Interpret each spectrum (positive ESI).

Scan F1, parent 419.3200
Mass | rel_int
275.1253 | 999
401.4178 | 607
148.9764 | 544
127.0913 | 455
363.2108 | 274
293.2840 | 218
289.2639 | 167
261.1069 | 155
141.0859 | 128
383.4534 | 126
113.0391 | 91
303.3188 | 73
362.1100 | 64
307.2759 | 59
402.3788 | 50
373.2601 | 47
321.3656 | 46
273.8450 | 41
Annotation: Ion formula probably C26H43O4+. A better scan would help confirm this. Much of the strong signal is not assigned to this ion. RT = 55.2 min

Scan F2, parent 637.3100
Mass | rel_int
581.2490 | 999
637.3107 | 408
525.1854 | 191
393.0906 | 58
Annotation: Neutral losses: C4H8 to 581.2490. Tentative formulas, best first: C29H49O15+, score 0.35. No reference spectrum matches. RT = 55.2 min

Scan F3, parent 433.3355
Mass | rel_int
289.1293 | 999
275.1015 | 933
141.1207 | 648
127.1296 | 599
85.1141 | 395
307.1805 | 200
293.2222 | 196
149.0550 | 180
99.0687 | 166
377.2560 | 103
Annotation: Ion formula probably C25H46NaO4+. This ion alone may not settle the call. Much of the strong signal is not assigned to this ion. RT = 55.2 min

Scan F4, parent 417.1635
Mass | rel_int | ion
117.0112 | 999 | 
417.1627 | 871 | precursor
361.1002 | 287 | C15H23O6P2+ (C4H8 lost)
165.0329 | 242 | 
147.0220 | 213 | C5H8O3P+
229.0048 | 186 | C5H11O6P2+ (C14H20 lost)
147.1183 | 164 | C11H15+
305.0368 | 85 | C11H15O6P2+ (C8H16 lost)
331.0891 | 57 | C14H21O5P2+ (C5H10O lost)
210.9940 | 52 | C5H9O5P2+
387.1533 | 44 | C18H29O5P2+ (CH2O lost)
Annotation: [M+H]+ of C19H30O6P2; a weak lead is CC(C)(C)c1ccc(OP2OCC3(COP(O)OC3)CO2)c(C(C)(C)C)c1 or something close to it. RT = 55.2 min.
Chance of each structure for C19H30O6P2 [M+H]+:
CC(C)(C)c1ccc(OP2OCC3(COP(O)OC3)CO2)c(C(C)(C)C)c1 (0.35)
CC(C)(C)c1cccc(C(C)(C)C)c1OP1OCC2(COP(O)OC2)CO1 (in silico) (0.03)
none of these (0.62)

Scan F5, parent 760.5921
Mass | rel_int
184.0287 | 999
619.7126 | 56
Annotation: Ion formula probably C42H83NO8P+. Likely class: Glycerophospholipids. RT = 55.3 min

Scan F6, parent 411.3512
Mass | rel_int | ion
357.3041 | 999 | C21H41O4+ (C4H6 lost)
321.2824 | 647 | C21H37O2+ (C4H10O2 lost)
411.3506 | 558 | precursor
293.2871 | 362 | C20H37O+ (C5H10O3 lost)
303.2717 | 273 | 
95.0867 | 270 | C7H11+
339.2929 | 267 | C21H39O3+ (C4H8O lost)
109.1025 | 266 | C8H13+
275.2765 | 233 | C20H35+ (C5H12O4 lost)
121.1026 | 193 | C9H13+
123.1183 | 190 | C9H15+
135.1184 | 190 | C10H15+
97.1023 | 185 | C7H13+
393.3408 | 164 | C25H45O3+ (H2O lost)
149.1341 | 161 | C11H17+
139.1133 | 156 | C9H15O+
153.1291 | 150 | C10H17O+
163.1499 | 142 | C12H19+
167.1449 | 130 | C11H19O+
181.1607 | 121 | C12H21O+
125.0975 | 107 | C8H13O+
195.1766 | 104 | C13H23O+
111.1182 | 103 | C8H15+
177.1659 | 101 | C13H21+
137.1341 | 97 | C10H17+
319.2665 | 88 | 
209.1926 | 81 | C14H25O+
191.1817 | 80 | C14H23+
157.1242 | 71 | C9H17O2+
111.0818 | 70 | C7H11O+
129.0924 | 70 | C7H13O2+
143.1084 | 66 | C8H15O2+
107.0869 | 62 | C8H11+
223.2079 | 62 | C15H27O+ (C10H20O3 lost)
171.1398 | 60 | C10H19O2+
205.1972 | 57 | C15H25+
Annotation: Ion formula probably C25H47O4+. RT = 55.3 min

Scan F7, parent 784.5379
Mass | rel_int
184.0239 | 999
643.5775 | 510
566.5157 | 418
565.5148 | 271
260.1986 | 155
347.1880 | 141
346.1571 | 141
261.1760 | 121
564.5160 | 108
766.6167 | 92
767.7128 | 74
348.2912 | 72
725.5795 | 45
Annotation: Ion formula probably C48H70N3O6+. This ion alone may not settle the call. RT = 55.4 min

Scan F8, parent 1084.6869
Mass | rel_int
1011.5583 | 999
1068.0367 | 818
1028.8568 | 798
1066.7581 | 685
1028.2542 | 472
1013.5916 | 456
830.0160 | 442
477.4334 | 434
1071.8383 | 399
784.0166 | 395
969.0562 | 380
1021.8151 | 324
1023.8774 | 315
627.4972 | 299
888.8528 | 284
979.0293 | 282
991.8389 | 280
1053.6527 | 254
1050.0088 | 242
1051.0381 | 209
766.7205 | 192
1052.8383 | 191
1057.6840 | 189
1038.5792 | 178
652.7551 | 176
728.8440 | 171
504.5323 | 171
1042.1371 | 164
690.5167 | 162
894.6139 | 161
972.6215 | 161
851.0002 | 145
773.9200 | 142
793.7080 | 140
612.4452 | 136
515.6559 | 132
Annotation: Neutral losses: HCN to 1057.6840, CH5N to 1053.6527. Formula: undetermined. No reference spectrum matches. RT = 55.6 min

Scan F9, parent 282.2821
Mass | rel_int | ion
282.2823 | 999 | precursor
247.2447 | 295 | C18H31+ (H2O + NH3 lost)
265.2556 | 274 | C18H33O+ (NH3 lost)
97.1023 | 149 | C7H13+ (C11H23NO lost)
114.0926 | 109 | C6H12NO+ (C12H24 lost)
111.1181 | 99 | C8H15+ (C10H21NO lost)
128.1084 | 96 | C7H14NO+ (C11H22 lost)
135.1183 | 94 | C10H15+ (C8H21NO lost)
149.1341 | 84 | C11H17+ (C7H19NO lost)
95.0866 | 80 | C7H11+ (C11H25NO lost)
109.1024 | 71 | C8H13+ (C10H23NO lost)
100.0769 | 70 | C5H10NO+ (C13H26 lost)
142.1242 | 65 | C8H16NO+ (C10H20 lost)
121.1025 | 62 | C9H13+ (C9H23NO lost)
163.1499 | 58 | 
111.0817 | 53 | C7H11O+ (C11H25N lost)
125.0975 | 48 | C8H13O+ (C10H23N lost)
177.1656 | 47 | 
156.1401 | 47 | C9H18NO+ (C9H18 lost)
170.1556 | 45 | C10H20NO+ (C8H16 lost)
123.1181 | 43 | C9H15+ (C9H21NO lost)
139.1132 | 41 | C9H15O+ (C9H21N lost)
184.1714 | 41 | C11H22NO+ (C7H14 lost)
191.1815 | 38 | 
97.0659 | 37 | C6H9O+ (C12H27N lost)
153.1290 | 33 | C10H17O+ (C8H19N lost)
212.2031 | 33 | C13H26NO+ (C5H10 lost)
198.1873 | 31 | C12H24NO+ (C6H12 lost)
125.1338 | 30 | C9H17+ (C9H19NO lost)
226.2195 | 30 | C14H28NO+ (C4H8 lost)
107.0868 | 28 | C8H11+ (C10H25NO lost)
137.1339 | 28 | C10H17+ (C8H19NO lost)
151.1497 | 25 | C11H19+ (C7H17NO lost)
167.1453 | 22 | C11H19O+ (C7H17N lost)
165.1653 | 21 | C12H21+ (C6H15NO lost)
181.1606 | 18 | C12H21O+ (C6H15N lost)
Annotation: Tentatively the lipid FA 18:1 amide (C18H35NO, [M+H]+). RT = 55.7 min

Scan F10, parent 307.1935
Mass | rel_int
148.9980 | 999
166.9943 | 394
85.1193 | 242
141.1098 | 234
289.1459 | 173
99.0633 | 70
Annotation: The ion is C18H27O4+. A better scan would help confirm this. Much of the strong signal is not assigned to this ion. RT = 55.9 min

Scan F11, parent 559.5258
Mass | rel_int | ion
542.4987 | 999 | C36H64NO2+ (NH3 lost)
525.4722 | 508 | 
524.4886 | 394 | C36H62NO+ (H2O + NH3 lost)
416.3929 | 356 | C28H50NO+ (C8H17NO lost)
430.4088 | 259 | C29H52NO+ (C7H15NO lost)
559.5258 | 205 | precursor
507.4611 | 121 | 
402.3769 | 90 | C27H48NO+ (C9H19NO lost)
399.3660 | 73 | C28H47O+ (C8H20N2O lost)
413.3813 | 65 | C29H49O+ (C7H18N2O lost)
95.0867 | 59 | C7H11+
261.2237 | 57 | C18H29O+
109.1024 | 56 | C8H13+
444.4250 | 52 | C30H54NO+ (C6H13NO lost)
135.1183 | 49 | C10H15+
121.1025 | 46 | C9H13+
278.2510 | 45 | C18H32NO+
388.3612 | 45 | C26H46NO+ (C10H21NO lost)
282.2820 | 44 | C18H36NO+
123.1182 | 43 | C9H15+
133.1026 | 43 | C10H13+
Annotation: Ion formula probably C36H67N2O2+. RT = 56.0 min

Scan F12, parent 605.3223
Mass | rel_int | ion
335.1403 | 999 | 
549.2587 | 691 | C29H43O6P2+ (C4H8 lost)
279.0974 | 448 | 
271.1827 | 438 | 
493.2095 | 204 | 
297.1256 | 162 | 
215.1024 | 104 | 
241.0720 | 101 | 
223.0081 | 88 | 
243.1591 | 64 | 
437.1386 | 60 | 
353.1473 | 53 | C18H27O3P2+
159.0410 | 49 | 
343.1108 | 45 | 
Annotation: The ion is C33H51O6P2+. Likely class: Benzene and substituted derivatives. A better scan would help confirm this. RT = 56.1 min

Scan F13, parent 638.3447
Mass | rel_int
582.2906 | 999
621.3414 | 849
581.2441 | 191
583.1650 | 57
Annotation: Ion formula probably C33H54NO7P2+. This ion alone may not settle the call. RT = 56.1 min

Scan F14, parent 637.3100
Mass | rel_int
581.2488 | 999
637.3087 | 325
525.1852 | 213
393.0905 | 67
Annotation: Neutral losses: C4H8 to 581.2488. Tentative formulas, best first: C29H49O15+, score 0.40. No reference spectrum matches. RT = 56.2 min

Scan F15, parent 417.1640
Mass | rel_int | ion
117.0113 | 999 | 
417.1620 | 834 | precursor
361.1004 | 271 | C15H23O6P2+ (C4H8 lost)
165.0330 | 259 | 
147.0222 | 248 | C5H8O3P+
229.0050 | 192 | 
147.1184 | 150 | C11H15+
305.0371 | 90 | C11H15O6P2+ (C8H16 lost)
331.0897 | 60 | C14H21O5P2+ (C5H10O lost)
210.9942 | 60 | C5H9O5P2+
387.1530 | 52 | C18H29O5P2+ (CH2O lost)
159.0223 | 42 | C6H8O3P+
215.0853 | 41 | C10H16O3P+
199.0473 | 41 | 
Annotation: [M+H]+ of C19H30O6P2; a weak lead is CC(C)(C)c1ccc(OP2OCC3(COP(O)OC3)CO2)c(C(C)(C)C)c1 or something close to it. RT = 56.3 min.
Chance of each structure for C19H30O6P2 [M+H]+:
CC(C)(C)c1ccc(OP2OCC3(COP(O)OC3)CO2)c(C(C)(C)C)c1 (0.35)
CC(C)(C)c1cccc(C(C)(C)C)c1OP1OCC2(COP(O)OC2)CO1 (in silico) (0.03)
none of these (0.62)

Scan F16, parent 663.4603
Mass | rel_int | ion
495.2711 | 999 | C30H40O4P+ (C12H24 lost)
551.3338 | 705 | C34H48O4P+ (C8H16 lost)
607.3970 | 197 | C38H56O4P+ (C4H8 lost)
439.2076 | 132 | C26H32O4P+
Annotation: [M+H]+ of C42H63O4P, probably Tris(2,4-di-tert-butylphenyl)phosphate, CC(C)(C)c1ccc(OP(=O)(Oc2ccc(C(C)(C)C)cc2C(C)(C)C)Oc2ccc(C(C)(C)C)cc2C(C)(C)C)c(C(C)(C)C)c1. Likely class: Organic phosphoric acids and derivatives. RT = 56.4 min.
Chance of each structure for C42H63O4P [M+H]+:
Tris(2,4-di-tert-butylphenyl)phosphate, CC(C)(C)c1ccc(OP(=O)(Oc2ccc(C(C)(C)C)cc2C(C)(C)C)Oc2ccc(C(C)(C)C)cc2C(C)(C)C)c(C(C)(C)C)c1 (0.80)
tris(3,5-ditert-butylphenyl) phosphate, CC(C)(C)c1cc(OP(=O)(Oc2cc(C(C)(C)C)cc(C(C)(C)C)c2)Oc2cc(C(C)(C)C)cc(C(C)(C)C)c2)cc(C(C)(C)C)c1 (0.04)
none of these (0.16)

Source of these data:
Organism or sample type: Mus musculus
MS platform: LTQ Orbitrap Velos
Preparation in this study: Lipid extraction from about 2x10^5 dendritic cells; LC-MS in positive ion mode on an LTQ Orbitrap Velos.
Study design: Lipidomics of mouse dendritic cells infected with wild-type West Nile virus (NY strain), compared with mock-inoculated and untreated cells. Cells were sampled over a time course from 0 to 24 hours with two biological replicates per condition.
Material: dendritic cells
Treatment: untreated
Method: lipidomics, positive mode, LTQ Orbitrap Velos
Time: 0 h
Dataset: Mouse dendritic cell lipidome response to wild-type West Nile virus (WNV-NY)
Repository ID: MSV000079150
